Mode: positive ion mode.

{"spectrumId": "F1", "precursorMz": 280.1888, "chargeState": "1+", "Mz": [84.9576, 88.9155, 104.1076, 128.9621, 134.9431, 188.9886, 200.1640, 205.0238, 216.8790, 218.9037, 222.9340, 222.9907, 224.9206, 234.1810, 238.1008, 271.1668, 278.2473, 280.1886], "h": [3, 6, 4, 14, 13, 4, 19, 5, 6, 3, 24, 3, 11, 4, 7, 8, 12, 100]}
Ion formula C14H27NNaO3+; adduct and structure open. This ion alone may not settle the call. Retention 841 s.

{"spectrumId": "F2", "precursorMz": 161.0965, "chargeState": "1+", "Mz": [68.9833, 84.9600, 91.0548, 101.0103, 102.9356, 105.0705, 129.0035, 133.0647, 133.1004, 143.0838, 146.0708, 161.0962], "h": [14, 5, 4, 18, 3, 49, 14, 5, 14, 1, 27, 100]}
Losses from the precursor: CO to 133.1004, C2H4 to 133.0647. Peaks explained: 133.1004 C10H13+, 133.0647 C9H9O+, 105.0705 C8H9+, 91.0548 C7H7+. Ion C11H13O+, likely [M+H]+ of C11H12O; structure open. Retention 834 s.

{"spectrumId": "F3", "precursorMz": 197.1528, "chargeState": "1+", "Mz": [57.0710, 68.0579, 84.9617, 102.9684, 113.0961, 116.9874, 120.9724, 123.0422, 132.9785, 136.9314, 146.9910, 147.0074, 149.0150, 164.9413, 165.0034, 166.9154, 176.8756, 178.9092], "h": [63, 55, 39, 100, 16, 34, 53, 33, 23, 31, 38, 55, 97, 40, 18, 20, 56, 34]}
Best ion formula, uncertain: C12H21O2+. This scan alone may not settle the call. Much of the strong signal is not assigned to this ion. Retention 856 s.

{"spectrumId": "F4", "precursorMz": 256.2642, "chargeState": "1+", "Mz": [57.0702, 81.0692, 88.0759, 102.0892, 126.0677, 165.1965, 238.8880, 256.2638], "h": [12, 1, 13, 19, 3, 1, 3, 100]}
Ion C16H34NO+, likely [M+H]+ of C16H33NO; structure open. This scan alone may not settle the call. Retention 822 s.
Candidates, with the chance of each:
- 10% 4-Dodecylmorpholine, CCCCCCCCCCCCN1CCOCC1 as [M+H]+
- 7% Lauryldiethanolamine, CCCCCCCCCCCCN(CCO)CCO as [M+H-H2O]+
- 5% Palmitamide, CCCCCCCCCCCCCCCC(N)=O as [M+H]+
- 78% not listed

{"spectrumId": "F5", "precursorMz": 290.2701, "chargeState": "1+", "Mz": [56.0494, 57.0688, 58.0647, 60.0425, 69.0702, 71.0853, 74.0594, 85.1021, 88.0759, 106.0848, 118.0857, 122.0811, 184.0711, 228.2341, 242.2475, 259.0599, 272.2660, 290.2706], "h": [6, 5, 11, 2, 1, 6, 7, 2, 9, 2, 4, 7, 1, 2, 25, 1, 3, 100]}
Fragment formulas: 242.2475 C15H32NO+, 122.0811 C4H12NO3+, 88.0759 C4H10NO+, 74.0594 C3H8NO+, 71.0853 C5H11+, 58.0647 C3H8N+. Tentatively N,N-bis(2-hydroxyethyl)dodecan-1-amine oxide, CCCCCCCCCCCC[N+]([O-])(CCO)CCO or a related isomer (C16H35NO3, [M+H]+). Likely class: Organonitrogen compounds. Retention 833 s.
Candidates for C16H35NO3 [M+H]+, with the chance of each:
- 48% N,N-bis(2-hydroxyethyl)dodecan-1-amine oxide, CCCCCCCCCCCC[N+]([O-])(CCO)CCO
- 52% not listed

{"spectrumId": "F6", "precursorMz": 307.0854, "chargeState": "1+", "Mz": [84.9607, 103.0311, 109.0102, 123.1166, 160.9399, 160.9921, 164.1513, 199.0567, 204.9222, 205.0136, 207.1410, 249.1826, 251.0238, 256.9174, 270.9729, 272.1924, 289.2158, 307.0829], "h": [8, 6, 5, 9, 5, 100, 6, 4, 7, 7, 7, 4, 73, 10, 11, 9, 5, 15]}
Losses from the precursor: C4H8 to 251.0238. Retention 856 s.

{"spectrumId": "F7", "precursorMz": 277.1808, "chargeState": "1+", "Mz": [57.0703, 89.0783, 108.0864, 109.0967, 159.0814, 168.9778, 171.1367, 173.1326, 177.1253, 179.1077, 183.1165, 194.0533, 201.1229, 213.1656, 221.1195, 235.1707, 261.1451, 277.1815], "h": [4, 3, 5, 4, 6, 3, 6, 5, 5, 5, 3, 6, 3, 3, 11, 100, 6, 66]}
Losses from the precursor: C2H2O to 235.1707. Assigned ions: 235.1707 C15H23O2+, 159.0814 C11H11O+. Ion C17H25O3+, likely [M+H]+ of C17H24O3; structure open. Retention 832 s.

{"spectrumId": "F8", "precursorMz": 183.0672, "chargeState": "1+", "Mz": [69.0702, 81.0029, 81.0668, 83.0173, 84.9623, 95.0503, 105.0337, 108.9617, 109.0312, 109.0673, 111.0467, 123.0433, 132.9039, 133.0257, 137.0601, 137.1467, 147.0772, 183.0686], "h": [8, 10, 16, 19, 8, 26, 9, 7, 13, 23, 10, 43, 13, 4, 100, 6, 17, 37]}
Losses from the precursor: C2H2O3 to 109.0673. Retention 833 s.

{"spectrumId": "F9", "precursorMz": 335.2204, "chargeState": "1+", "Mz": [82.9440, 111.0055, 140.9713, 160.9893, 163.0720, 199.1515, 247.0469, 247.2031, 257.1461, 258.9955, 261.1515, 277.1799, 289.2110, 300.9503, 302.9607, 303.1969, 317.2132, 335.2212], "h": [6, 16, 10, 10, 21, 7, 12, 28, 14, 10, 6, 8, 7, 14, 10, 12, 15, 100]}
Best ion formula, uncertain: C18H32NaO4+. This scan alone may not settle the call. Retention 853 s.

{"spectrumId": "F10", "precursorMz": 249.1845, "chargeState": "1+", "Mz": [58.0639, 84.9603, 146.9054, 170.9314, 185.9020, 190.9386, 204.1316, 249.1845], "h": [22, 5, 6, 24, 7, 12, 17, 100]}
Best ion formula, uncertain: C14H26NaO2+. This ion alone may not settle the call. Retention 841 s.

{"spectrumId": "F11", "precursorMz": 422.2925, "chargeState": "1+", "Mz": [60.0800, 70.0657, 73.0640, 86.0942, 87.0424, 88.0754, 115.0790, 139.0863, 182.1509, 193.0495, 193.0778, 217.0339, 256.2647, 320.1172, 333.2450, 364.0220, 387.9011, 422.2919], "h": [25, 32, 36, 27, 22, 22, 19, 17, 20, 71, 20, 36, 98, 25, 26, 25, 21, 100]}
No confident match or formula. Retention 848 s.

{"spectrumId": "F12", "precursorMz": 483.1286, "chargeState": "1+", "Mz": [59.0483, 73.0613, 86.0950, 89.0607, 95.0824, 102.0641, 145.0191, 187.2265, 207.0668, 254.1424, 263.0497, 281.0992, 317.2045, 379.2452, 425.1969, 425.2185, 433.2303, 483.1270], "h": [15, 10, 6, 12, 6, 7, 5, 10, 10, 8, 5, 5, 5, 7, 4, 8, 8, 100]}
Unassigned. Retention 843 s.

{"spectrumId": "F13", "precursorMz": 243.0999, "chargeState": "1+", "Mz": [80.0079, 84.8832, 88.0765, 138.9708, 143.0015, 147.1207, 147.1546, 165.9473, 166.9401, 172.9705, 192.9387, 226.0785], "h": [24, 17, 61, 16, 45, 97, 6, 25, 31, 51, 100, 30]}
Ion formula C13H16NaO3+; adduct and structure open. This ion alone may not settle the call. Much of the strong signal is not assigned to this ion. Retention 842 s.

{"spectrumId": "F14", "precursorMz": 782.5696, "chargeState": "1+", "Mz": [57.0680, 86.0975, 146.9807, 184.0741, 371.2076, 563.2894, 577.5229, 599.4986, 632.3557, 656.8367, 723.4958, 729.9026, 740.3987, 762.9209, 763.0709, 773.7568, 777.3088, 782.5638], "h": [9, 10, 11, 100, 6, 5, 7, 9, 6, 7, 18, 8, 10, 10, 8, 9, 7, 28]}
Losses from the precursor: C3H9N to 723.4958. Fragment formulas: 723.4958 C41H72O8P+, 184.0741 C5H15NO4P+, 86.0975 C5H12N+. Likely the lipid PC 36:4 (C44H80NO8P, [M+H]+). Retention 857 s.

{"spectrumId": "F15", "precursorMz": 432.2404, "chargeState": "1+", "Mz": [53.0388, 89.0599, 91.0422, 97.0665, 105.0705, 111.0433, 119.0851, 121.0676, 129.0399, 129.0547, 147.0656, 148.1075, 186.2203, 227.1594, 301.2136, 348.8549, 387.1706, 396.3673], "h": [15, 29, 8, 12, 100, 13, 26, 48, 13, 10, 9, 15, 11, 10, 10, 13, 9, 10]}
Fragments: 148.1075 C5H14N3O2+, 147.0656 C7H7N4+, 119.0851 C9H11+, 111.0433 C6H7O2+, 105.0705 C8H9+, 53.0388 C4H5+. Best ion formula, uncertain: C25H30N5O2+. Retention 846 s.

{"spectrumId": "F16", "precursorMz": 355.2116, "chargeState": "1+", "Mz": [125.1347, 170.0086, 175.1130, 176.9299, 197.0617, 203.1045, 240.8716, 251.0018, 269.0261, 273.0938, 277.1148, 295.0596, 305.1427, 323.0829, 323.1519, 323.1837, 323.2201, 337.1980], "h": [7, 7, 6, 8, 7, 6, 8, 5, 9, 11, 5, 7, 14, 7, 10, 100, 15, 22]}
Losses from the precursor: CH4O to 323.1837. Best ion formula, uncertain: C17H32NaO6+. This scan alone may not settle the call. Retention 851 s.

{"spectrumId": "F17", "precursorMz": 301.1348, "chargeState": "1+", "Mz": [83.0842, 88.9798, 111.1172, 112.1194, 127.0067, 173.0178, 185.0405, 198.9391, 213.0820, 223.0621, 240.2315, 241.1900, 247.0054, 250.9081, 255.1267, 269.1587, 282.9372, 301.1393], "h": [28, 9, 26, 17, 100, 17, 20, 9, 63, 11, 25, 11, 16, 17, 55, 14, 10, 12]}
Best ion formula, uncertain: C17H18FN2O2+. Retention 859 s.
Candidates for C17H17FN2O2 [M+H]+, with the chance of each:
- 20% CCCC1(C(=O)O)CCCc2c1[nH]c1c(F)ccc(C#N)c21
- 7% CCCC1(C(=O)O)CCc2c1[nH]c1c(C)cc(F)c(C#N)c21
- 3% CCCCC1(C(=O)O)CCc2c1[nH]c1c(F)ccc(C#N)c21
- 70% not listed

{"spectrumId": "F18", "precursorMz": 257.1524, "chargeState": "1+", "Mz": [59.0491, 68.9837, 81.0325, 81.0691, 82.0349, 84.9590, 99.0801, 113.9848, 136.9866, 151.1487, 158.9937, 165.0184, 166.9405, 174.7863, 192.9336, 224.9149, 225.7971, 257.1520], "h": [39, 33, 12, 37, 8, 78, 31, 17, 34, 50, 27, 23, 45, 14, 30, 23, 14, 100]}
Not annotated. Retention 850 s.

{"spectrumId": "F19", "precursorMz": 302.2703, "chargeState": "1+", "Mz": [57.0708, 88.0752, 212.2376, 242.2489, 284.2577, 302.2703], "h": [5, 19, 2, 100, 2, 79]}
Losses from the precursor: C2H4O2 to 242.2489. Main product ions: 242.2489 C15H32NO+, 88.0752 C4H10NO+, 57.0708 C4H9+. Tentatively 3-[dodecyl(2-hydroxyethyl)amino]propanoic acid, CCCCCCCCCCCCN(CCO)CCC(=O)O or a related isomer (C17H35NO3, [M+H]+). Retention 842 s.
Candidates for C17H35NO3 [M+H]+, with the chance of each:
- 67% 3-[dodecyl(2-hydroxyethyl)amino]propanoic acid, CCCCCCCCCCCCN(CCO)CCC(=O)O
- 33% not listed

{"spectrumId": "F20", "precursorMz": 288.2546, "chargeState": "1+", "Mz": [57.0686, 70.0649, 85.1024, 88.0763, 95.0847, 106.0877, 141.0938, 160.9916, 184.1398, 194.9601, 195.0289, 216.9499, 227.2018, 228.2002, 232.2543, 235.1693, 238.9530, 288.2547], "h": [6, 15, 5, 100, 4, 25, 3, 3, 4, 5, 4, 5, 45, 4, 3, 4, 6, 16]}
Tentatively Lauryl diethanolamide, CCCCCCCCCCCC(=O)N(CCO)CCO or a related isomer (C16H33NO3, [M+H]+). Likely class: Fatty Acyls. This scan alone may not settle the call. Retention 857 s.
Candidates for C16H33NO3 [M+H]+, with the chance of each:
- 56% Lauryl diethanolamide, CCCCCCCCCCCC(=O)N(CCO)CCO
- 5% 2-(2-hydroxyethylamino)ethyl dodecanoate, CCCCCCCCCCCC(=O)OCCNCCO
- 39% not listed

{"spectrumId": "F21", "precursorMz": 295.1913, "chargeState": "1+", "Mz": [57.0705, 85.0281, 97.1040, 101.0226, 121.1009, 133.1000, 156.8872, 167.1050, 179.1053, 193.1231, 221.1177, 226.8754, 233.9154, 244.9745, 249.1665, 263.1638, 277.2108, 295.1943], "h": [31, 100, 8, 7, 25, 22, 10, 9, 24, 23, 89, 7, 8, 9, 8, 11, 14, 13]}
Losses from the precursor: CH4O to 263.1638. Fragments: 221.1177 C13H17O3+, 85.0281 C4H5O2+, 57.0705 C4H9+. Ion C17H27O4+, likely [M+H]+ of C17H26O4; structure open. Retention 839 s.

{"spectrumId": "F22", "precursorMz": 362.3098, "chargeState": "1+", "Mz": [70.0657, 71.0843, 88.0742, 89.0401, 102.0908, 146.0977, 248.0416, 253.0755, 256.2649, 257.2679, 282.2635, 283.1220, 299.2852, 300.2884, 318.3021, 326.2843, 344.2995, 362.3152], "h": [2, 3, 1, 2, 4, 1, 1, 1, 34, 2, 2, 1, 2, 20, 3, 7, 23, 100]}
Losses from the precursor: H2O to 344.2995. Candidate ion formulas, none certain: C20H44NO2S+ 0.13. Retention 826 s.

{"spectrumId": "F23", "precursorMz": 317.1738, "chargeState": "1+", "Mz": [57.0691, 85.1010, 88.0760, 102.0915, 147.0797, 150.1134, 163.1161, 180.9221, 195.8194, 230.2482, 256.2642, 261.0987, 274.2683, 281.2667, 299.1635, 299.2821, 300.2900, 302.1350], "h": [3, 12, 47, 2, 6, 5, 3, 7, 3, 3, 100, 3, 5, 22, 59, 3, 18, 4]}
Losses from the precursor: H2O to 299.1635. Retention 831 s.

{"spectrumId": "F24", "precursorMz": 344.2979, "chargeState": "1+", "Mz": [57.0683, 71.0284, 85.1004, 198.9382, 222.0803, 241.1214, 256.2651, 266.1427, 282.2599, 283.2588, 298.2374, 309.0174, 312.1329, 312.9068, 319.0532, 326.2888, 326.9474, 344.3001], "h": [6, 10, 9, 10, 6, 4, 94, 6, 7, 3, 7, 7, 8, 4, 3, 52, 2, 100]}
Candidate ion formulas, none certain: C20H42NOS+ 0.15. Retention 827 s.

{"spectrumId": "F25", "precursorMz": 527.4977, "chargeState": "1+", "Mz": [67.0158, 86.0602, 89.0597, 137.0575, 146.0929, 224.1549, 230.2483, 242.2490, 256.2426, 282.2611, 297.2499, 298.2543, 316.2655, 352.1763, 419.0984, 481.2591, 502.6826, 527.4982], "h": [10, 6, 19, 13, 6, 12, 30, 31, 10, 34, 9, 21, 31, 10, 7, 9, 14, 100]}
Not annotated. Retention 837 s.

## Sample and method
Organism: Mus musculus
Mass spectrometer: 6545 Q-TOF LC/MS
Treatment: ARDS, sham treatment
Latitude and longitude as deposited: 40.00 N, 83.02 W
Health: ARDS
Extract: chloroform-methanol-water (1:3:1)
Material: bronchoalveolar lavage fluid
Project: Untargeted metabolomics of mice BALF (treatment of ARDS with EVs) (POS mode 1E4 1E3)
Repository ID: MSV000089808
